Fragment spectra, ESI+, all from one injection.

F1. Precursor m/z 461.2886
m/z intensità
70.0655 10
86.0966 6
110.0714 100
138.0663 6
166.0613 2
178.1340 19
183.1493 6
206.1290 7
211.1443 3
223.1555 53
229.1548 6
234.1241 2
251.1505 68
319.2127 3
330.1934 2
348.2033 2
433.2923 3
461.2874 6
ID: Fragments with one fitting formula: 138.0663 C6H8N3O+, 110.0714 C5H8N3+, 86.0966 C5H12N+, 70.0655 C4H8N+. Often a marker: 110.0714 (histidine immonium); isomers are possible. Observed at 294 s.

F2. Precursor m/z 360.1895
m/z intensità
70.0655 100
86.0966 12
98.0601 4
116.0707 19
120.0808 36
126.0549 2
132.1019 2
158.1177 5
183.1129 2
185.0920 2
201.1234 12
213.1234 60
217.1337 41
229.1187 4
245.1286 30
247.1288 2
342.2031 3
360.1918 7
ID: Fragments with one fitting formula: 120.0808 C8H10N+, 116.0707 C5H10NO2+, 86.0966 C5H12N+, 70.0655 C4H8N+. Often a marker: 120.0808 (phenylalanine immonium), 70.0655 (proline immonium); isomers are possible. Observed at 299 s.

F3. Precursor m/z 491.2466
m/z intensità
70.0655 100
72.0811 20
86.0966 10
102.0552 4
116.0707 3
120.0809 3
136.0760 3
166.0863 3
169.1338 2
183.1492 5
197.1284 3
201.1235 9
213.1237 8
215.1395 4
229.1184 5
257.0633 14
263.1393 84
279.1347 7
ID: Fragments with one fitting formula: 86.0966 C5H12N+, 72.0811 C4H10N+, 70.0655 C4H8N+. Often a marker: 70.0655 (proline immonium); isomers are possible. Observed at 293 s.

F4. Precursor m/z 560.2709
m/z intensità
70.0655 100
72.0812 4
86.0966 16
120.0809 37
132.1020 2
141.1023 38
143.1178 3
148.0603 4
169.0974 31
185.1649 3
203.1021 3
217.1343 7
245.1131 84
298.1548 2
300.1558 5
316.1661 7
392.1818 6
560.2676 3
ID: Likely CC(N)C(=O)N1CCCC1C(=O)NC(Cc1ccccc1)C(=O)N1CCCC1C(=O)NC(CCC(=O)O)C(=O)O or a close isomer (C27H37N5O8, [M+H]+). Observed at 291 s.
Chance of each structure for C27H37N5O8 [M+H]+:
  CC(N)C(=O)N1CCCC1C(=O)NC(Cc1ccccc1)C(=O)N1CCCC1C(=O)NC(CCC(=O)O)C(=O)O, p=77%
  not listed, p=23%
Assigned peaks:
  70.0655 C4H8N+
  72.0812 C4H10N+
  86.0966 C5H12N+
  120.0809 C8H10N+
  141.1023 C7H13N2O+
  148.0603 C5H10NO4+
  169.0974 C8H13N2O2+
  217.1343 C13H17N2O+
  245.1131 C10H17N2O5+
  300.1558 C13H22N3O5+
  316.1661 C17H22N3O3+
  392.1818 C19H26N3O6+
  560.2676 C27H38N5O8+ (precursor)

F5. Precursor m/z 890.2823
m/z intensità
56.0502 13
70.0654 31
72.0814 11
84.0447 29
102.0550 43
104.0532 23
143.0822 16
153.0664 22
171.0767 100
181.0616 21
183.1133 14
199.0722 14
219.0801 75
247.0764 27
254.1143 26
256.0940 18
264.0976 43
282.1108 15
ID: Fragments with one fitting formula: 171.0767 C7H11N2O3+, 153.0664 C7H9N2O2+, 143.0822 C6H11N2O2+, 102.0550 C4H8NO2+, 84.0447 C4H6NO+, 72.0814 C4H10N+, 70.0654 C4H8N+, 56.0502 C3H6N+. Often a marker: 84.0447 (glutamate or glutamine fragment), 70.0654 (proline immonium); isomers are possible. Observed at 302 s.

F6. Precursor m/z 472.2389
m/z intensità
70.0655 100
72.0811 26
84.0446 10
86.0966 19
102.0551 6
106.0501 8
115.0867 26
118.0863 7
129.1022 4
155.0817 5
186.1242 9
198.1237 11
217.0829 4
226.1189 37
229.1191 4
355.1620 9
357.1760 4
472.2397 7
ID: C20H34N5O8+; most likely C20H33N5O8 as [M+H]+. No structure assigned. A better scan would help confirm this. Observed at 291 s.
Chance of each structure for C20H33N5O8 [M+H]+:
  CC(C)C(NC(=O)C(CCC(=O)O)NC(=O)C(CCC(N)=O)NC(=O)C1CCCN1)C(=O)O (in silico), p=10%
  not listed, p=90%
Assigned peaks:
  70.0655 C4H8N+
  72.0811 C4H10N+
  84.0446 C4H6NO+
  86.0966 C5H12N+
  102.0551 C4H8NO2+
  106.0501 C3H8NO3+
  115.0867 C5H11N2O+
  118.0863 C5H12NO2+
  129.1022 C6H13N2O+
  155.0817 C7H11N2O2+
  186.1242 C8H16N3O2+
  198.1237 C9H16N3O2+
  217.0829 C8H13N2O5+
  226.1189 C10H16N3O3+
  229.1191 C10H17N2O4+
  355.1620 C15H23N4O6+
  357.1760 C15H25N4O6+
  472.2397 C20H34N5O8+ (precursor)

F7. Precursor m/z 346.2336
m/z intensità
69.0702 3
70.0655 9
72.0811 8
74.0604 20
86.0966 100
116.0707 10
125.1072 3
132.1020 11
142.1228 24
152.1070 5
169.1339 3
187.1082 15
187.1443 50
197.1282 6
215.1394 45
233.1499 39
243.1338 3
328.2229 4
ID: Tentatively Thr-Leu-Ile, CCC(C)C(NC(=O)C(CC(C)C)NC(=O)C(N)C(C)O)C(=O)O or a related isomer (C16H31N3O5, [M+H]+). Observed at 294 s.
Chance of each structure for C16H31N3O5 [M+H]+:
  Thr-Ile-Ile, CCC(C)C(NC(=O)C(NC(=O)C(N)C(C)O)C(C)CC)C(=O)O, p=13%
  Thr-Ile-Leu, CCC(C)C(NC(=O)C(N)C(C)O)C(=O)NC(CC(C)C)C(=O)O, p=7%
  Thr-Leu-Ile, CCC(C)C(NC(=O)C(CC(C)C)NC(=O)C(N)C(C)O)C(=O)O, p=5%
  not listed, p=75%
Assigned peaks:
  70.0655 C4H8N+
  72.0811 C4H10N+
  74.0604 C3H8NO+
  86.0966 C5H12N+
  116.0707 C5H10NO2+
  132.1020 C6H14NO2+
  142.1228 C8H16NO+
  152.1070 C9H14NO+
  187.1082 C8H15N2O3+
  187.1443 C9H19N2O2+
  197.1282 C10H17N2O2+
  215.1394 C10H19N2O3+
  233.1499 C10H21N2O4+

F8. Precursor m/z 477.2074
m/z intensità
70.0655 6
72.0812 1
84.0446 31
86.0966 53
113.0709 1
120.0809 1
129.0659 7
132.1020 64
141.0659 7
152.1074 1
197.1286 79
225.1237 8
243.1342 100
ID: Tentative formulas, best first: C20H33N2O11+, score 0.42. Fragments with one fitting formula: 141.0659 C6H9N2O2+, 132.1020 C6H14NO2+, 129.0659 C5H9N2O2+, 86.0966 C5H12N+, 84.0446 C4H6NO+, 70.0655 C4H8N+. Often a marker: 86.0966 (leucine or isoleucine immonium), 84.0446 (glutamate or glutamine fragment); isomers are possible. Observed at 303 s.

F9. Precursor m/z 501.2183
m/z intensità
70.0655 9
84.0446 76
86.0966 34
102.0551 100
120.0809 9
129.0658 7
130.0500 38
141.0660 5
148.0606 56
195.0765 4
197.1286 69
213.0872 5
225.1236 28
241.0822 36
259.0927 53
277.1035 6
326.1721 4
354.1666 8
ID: C21H33N4O10+; most likely C21H32N4O10 as [M+H]+. No structure assigned. Observed at 300 s.
Chance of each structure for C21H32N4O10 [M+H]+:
  CC(C)CC(NC(=O)C1CCC(=O)N1)C(=O)NC(CCC(=O)O)C(=O)NC(CCC(=O)O)C(=O)O (in silico), p=13%
  CCC(C)C(NC(=O)C1CCC(=O)N1)C(=O)NC(CCC(=O)O)C(=O)NC(CCC(=O)O)C(=O)O (in silico), p=5%
  not listed, p=82%
Assigned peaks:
  70.0655 C4H8N+
  84.0446 C4H6NO+
  86.0966 C5H12N+
  102.0551 C4H8NO2+
  120.0809 C8H10N+
  129.0658 C5H9N2O2+
  130.0500 C5H8NO3+
  141.0660 C6H9N2O2+
  148.0606 C5H10NO4+
  197.1286 C10H17N2O2+
  213.0872 C9H13N2O4+
  225.1236 C11H17N2O3+
  241.0822 C10H13N2O5+
  259.0927 C10H15N2O6+
  277.1035 C10H17N2O7+
  326.1721 C15H24N3O5+
  354.1666 C16H24N3O6+

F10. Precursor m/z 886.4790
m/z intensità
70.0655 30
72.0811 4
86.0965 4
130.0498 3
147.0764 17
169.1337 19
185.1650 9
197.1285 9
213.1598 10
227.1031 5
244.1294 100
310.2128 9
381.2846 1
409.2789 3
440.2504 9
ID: Fragments with one fitting formula: 169.1337 C9H17N2O+, 147.0764 C5H11N2O3+, 70.0655 C4H8N+. Often a marker: 70.0655 (proline immonium); isomers are possible. Observed at 298 s.

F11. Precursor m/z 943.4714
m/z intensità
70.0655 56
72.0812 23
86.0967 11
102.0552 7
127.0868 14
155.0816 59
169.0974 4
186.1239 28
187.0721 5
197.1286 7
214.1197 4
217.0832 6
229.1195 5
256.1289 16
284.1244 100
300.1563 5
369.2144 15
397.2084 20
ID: Ion formula probably C40H67N10O16+. Observed at 295 s.
Assigned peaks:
  70.0655 C4H8N+
  72.0812 C4H10N+
  86.0967 C5H12N+
  102.0552 C4H8NO2+
  127.0868 C6H11N2O+
  155.0816 C7H11N2O2+
  169.0974 C8H13N2O2+
  186.1239 C8H16N3O2+
  197.1286 C10H17N2O2+
  214.1197 C9H16N3O3+
  217.0832 C9H9N6O+
  256.1289 C11H18N3O4+
  284.1244 C12H18N3O5+

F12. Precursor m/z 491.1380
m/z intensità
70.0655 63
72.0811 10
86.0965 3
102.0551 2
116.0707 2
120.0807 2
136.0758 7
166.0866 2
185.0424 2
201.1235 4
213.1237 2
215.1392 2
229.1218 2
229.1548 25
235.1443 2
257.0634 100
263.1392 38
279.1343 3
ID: Fragments with one fitting formula: 136.0758 C8H10NO+, 72.0811 C4H10N+, 70.0655 C4H8N+. Often a marker: 70.0655 (proline immonium); isomers are possible. Observed at 300 s.

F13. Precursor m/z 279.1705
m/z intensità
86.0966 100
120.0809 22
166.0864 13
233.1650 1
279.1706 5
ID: Tentatively H-Leu-Phe-OH, CC(C)CC(N)C(=O)NC(Cc1ccccc1)C(=O)O or a related isomer (C15H22N2O3, [M+H]+). Likely class: Carboxylic acids and derivatives. Observed at 292 s.
Chance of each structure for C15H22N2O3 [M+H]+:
  H-Leu-Phe-OH, CC(C)CC(N)C(=O)NC(Cc1ccccc1)C(=O)O, p=53%
  H-Ile-Phe, CCC(C)C(N)C(=O)NC(Cc1ccccc1)C(=O)O, p=6%
  not listed, p=41%
Assigned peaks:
  86.0966 C5H12N+
  120.0809 C8H10N+
  166.0864 C9H12NO2+
  279.1706 C15H23N2O3+ (precursor)

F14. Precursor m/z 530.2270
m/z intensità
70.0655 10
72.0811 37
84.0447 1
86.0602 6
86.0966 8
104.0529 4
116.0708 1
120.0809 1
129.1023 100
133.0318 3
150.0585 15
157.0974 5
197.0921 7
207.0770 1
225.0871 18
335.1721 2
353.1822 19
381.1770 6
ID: Fragments with one fitting formula: 157.0974 C7H13N2O2+, 129.1023 C6H13N2O+, 86.0966 C5H12N+, 86.0602 C4H8NO+, 72.0811 C4H10N+, 70.0655 C4H8N+. Observed at 294 s.

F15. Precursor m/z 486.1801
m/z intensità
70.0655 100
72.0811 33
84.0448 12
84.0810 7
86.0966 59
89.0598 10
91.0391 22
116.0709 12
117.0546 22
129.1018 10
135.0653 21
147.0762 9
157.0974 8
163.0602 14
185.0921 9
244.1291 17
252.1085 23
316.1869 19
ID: Fragments with one fitting formula: 163.0602 C6H11O5+, 157.0974 C7H13N2O2+, 147.0762 C5H11N2O3+, 135.0653 C5H11O4+, 117.0546 C5H9O3+, 116.0709 C5H10NO2+, 91.0391 C3H7O3+, 89.0598 C4H9O2+, 86.0966 C5H12N+, 84.0810 C5H10N+, 84.0448 C4H6NO+, 72.0811 C4H10N+, 70.0655 C4H8N+. Often a marker: 86.0966 (leucine or isoleucine immonium), 70.0655 (proline immonium); isomers are possible. Observed at 297 s.

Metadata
Sample origin: Bacteroides thetaiotaomicron
Acquired on: Q Exactive
Study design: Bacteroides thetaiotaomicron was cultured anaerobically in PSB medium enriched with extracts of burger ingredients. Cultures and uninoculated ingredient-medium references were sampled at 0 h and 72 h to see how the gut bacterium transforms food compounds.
Time: 0 h
Strain: VPI-5482
Extract: C18 SPE, methanol-water (1:1)
Treatment: Pickles extract
Method: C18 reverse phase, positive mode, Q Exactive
Medium: PSB
Project: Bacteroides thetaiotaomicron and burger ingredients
